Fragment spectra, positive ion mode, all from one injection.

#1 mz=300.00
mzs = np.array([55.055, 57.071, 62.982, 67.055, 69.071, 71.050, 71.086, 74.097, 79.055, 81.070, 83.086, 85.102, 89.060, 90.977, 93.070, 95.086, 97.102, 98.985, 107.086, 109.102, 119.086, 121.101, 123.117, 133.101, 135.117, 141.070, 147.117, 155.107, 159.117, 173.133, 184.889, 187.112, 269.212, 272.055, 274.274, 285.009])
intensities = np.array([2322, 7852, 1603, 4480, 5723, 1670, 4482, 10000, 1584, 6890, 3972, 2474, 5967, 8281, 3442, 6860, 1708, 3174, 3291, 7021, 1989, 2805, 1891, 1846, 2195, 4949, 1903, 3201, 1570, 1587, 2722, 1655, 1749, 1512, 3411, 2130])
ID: By mass alone: 97.102 C7H13+, 95.086 C7H11+, 93.070 C7H9+, 89.060 C4H9O2+, 85.102 C6H13+, 83.086 C6H11+, 81.070 C6H9+, 79.055 C6H7+, 74.097 C4H12N+, 71.086 C5H11+, 71.050 C4H7O+, 69.071 C5H9+. Commonly read as 89.060 (polyethylene glycol unit), though other structures fit. Retention 10.0 min.

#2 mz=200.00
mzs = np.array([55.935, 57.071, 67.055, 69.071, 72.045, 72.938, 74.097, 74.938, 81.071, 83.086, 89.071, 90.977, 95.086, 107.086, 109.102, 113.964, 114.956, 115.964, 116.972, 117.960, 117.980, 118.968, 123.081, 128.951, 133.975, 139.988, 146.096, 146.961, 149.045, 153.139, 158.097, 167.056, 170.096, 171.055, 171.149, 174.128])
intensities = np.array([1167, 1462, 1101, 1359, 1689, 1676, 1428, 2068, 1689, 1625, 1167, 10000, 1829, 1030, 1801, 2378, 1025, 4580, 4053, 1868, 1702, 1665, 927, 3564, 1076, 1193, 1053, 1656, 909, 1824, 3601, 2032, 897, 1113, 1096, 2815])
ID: Not annotated. Retention 10.0 min.

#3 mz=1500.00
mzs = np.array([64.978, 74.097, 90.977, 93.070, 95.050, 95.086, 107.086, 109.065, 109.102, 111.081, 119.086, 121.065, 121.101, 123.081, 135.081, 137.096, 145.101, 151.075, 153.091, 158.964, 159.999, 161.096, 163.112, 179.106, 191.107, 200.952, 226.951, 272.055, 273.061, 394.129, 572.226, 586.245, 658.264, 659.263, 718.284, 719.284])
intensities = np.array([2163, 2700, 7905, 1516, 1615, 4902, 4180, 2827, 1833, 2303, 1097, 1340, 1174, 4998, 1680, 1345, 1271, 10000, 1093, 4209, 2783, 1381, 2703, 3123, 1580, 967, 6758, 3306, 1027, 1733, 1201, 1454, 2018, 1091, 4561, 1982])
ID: By mass alone: 163.112 C11H15O+, 145.101 C11H13+, 137.096 C9H13O+, 135.081 C9H11O+, 123.081 C8H11O+, 121.101 C9H13+, 121.065 C8H9O+, 119.086 C9H11+, 111.081 C7H11O+, 109.102 C8H13+, 109.065 C7H9O+, 107.086 C8H11+, 95.086 C7H11+, 95.050 C6H7O+, 93.070 C7H9+, 74.097 C4H12N+. Retention 10.0 min.

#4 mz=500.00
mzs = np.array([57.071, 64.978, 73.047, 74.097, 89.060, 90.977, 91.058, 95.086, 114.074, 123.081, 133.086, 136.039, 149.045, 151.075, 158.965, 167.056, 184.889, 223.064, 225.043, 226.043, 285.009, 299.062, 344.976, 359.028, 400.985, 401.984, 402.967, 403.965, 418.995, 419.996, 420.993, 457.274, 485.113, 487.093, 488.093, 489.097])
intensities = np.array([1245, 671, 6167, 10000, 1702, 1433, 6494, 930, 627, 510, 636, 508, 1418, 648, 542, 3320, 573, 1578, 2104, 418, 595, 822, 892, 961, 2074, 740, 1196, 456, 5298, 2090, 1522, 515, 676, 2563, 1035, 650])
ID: By mass alone: 149.045 C5H9O5+, 133.086 C6H13O3+, 123.081 C8H11O+, 95.086 C7H11+, 89.060 C4H9O2+, 74.097 C4H12N+. Commonly read as 89.060 (polyethylene glycol unit), though other structures fit. Retention 10.0 min.

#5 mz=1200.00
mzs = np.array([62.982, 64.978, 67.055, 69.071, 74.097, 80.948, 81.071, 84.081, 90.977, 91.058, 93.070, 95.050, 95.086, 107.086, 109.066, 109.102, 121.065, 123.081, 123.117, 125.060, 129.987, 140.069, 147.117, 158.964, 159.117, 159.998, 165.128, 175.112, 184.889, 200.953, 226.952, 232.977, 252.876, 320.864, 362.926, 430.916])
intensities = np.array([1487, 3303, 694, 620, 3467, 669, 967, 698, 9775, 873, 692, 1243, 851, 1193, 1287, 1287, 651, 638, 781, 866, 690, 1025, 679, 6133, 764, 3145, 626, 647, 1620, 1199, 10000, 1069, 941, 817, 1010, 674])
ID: By mass alone: 165.128 C11H17O+, 159.117 C12H15+, 147.117 C11H15+, 125.060 C7H9O2+, 123.117 C9H15+, 123.081 C8H11O+, 121.065 C8H9O+, 109.102 C8H13+, 107.086 C8H11+, 95.086 C7H11+, 95.050 C6H7O+, 93.070 C7H9+, 84.081 C5H10N+, 74.097 C4H12N+, 69.071 C5H9+. Retention 9.9 min.

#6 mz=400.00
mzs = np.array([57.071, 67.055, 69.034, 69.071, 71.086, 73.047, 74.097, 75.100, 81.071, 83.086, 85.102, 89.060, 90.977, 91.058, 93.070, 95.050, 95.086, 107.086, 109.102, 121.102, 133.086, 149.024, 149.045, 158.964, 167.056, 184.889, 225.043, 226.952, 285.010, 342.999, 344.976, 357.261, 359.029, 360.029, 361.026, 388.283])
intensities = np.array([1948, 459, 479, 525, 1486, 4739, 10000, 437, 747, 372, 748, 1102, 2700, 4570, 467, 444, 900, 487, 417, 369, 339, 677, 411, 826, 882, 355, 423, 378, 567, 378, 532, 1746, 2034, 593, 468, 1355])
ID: By mass alone: 95.086 C7H11+, 89.060 C4H9O2+, 85.102 C6H13+, 81.071 C6H9+, 74.097 C4H12N+, 71.086 C5H11+. Retention 10.0 min.

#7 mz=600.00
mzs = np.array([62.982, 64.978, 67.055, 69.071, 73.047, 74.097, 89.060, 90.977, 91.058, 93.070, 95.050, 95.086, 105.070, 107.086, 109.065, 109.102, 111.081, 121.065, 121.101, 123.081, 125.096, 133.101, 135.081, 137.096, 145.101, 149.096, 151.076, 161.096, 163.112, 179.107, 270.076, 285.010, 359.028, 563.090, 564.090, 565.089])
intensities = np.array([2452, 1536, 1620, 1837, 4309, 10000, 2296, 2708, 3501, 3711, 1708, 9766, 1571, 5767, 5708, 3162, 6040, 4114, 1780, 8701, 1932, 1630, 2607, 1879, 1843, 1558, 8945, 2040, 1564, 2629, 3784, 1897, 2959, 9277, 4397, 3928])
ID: By mass alone: 163.112 C11H15O+, 149.096 C10H13O+, 145.101 C11H13+, 137.096 C9H13O+, 135.081 C9H11O+, 133.101 C10H13+, 125.096 C8H13O+, 123.081 C8H11O+, 121.101 C9H13+, 121.065 C8H9O+, 111.081 C7H11O+, 109.102 C8H13+, 109.065 C7H9O+, 107.086 C8H11+, 105.070 C8H9+, 95.086 C7H11+, 95.050 C6H7O+, 93.070 C7H9+, 89.060 C4H9O2+, 74.097 C4H12N+, 69.071 C5H9+. Commonly read as 89.060 (polyethylene glycol unit), though other structures fit. Retention 10.0 min.

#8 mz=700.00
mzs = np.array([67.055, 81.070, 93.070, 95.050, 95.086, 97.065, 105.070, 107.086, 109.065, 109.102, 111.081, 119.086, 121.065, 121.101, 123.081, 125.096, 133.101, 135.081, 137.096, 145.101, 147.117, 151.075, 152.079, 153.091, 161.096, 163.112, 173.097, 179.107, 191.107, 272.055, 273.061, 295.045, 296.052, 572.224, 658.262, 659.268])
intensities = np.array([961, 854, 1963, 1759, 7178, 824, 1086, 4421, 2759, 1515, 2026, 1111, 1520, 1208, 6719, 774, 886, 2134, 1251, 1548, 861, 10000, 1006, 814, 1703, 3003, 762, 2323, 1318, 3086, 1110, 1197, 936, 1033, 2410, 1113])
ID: By mass alone: 163.112 C11H15O+, 153.091 C9H13O2+, 147.117 C11H15+, 145.101 C11H13+, 137.096 C9H13O+, 135.081 C9H11O+, 133.101 C10H13+, 125.096 C8H13O+, 123.081 C8H11O+, 121.101 C9H13+, 121.065 C8H9O+, 119.086 C9H11+, 111.081 C7H11O+, 109.102 C8H13+, 109.065 C7H9O+, 107.086 C8H11+, 105.070 C8H9+, 97.065 C6H9O+, 95.086 C7H11+, 95.050 C6H7O+, 93.070 C7H9+, 81.070 C6H9+, 67.055 C5H7+. Retention 10.0 min.

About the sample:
Mass spectrometer: Q Exactive HF
Preparation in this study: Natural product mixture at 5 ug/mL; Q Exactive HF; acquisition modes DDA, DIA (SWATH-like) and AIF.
Method: data-independent acquisition (DIA/SWATH), Q Exactive HF
Run type: standard
Dose: 5 ug/mL
Material: mixture of natural product standards
Title: DDA, DIA and AIF comparison of a mixture of Natural Products.
